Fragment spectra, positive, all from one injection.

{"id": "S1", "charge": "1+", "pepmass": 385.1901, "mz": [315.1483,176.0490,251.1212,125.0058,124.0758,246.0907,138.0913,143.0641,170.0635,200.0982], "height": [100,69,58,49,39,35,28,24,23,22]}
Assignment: Likely formula C17H28N4O4S ([M+H]+, ion C17H29N4O4S+). (p = 0.81). Retention time: 1.0 min.
Peak assignments: 315.1483: C13H23N4O3S+ (loss of C4H6O) | 251.1212: C13H19N2OS+ | 246.0907: C9H16N3O3S+ | 170.0635: C8H12NOS+ | 143.0641: C6H11N2S+ | 138.0913: C8H12NO+ | 125.0058: C6H5OS+ | 124.0758: C7H10NO+

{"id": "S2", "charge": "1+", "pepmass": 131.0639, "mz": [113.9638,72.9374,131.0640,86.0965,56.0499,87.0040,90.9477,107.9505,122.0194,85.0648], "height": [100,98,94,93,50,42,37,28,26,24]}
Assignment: Best ion formula, uncertain: C5H11N2S+. The call may need more than this one scan. Much of the strong signal is not assigned to this ion. Retention time: 0.8 min.

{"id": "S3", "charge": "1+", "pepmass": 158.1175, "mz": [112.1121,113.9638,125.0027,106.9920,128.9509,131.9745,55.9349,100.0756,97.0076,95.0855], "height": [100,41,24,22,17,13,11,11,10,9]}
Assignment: Likely formula C8H15NO2 ([M+H]+, ion C8H16NO2+). Much of the strong signal is not assigned to this ion. Retention time: 0.6 min.

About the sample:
Sample origin: Homo sapiens
Acquired on: Q Exactive
Clinical group: schizophrenia
Material: stool
Method: positive mode, Q Exactive
Study: Schizophrenia and aging study
Tags: Metabolomics, Stool, LC/MS
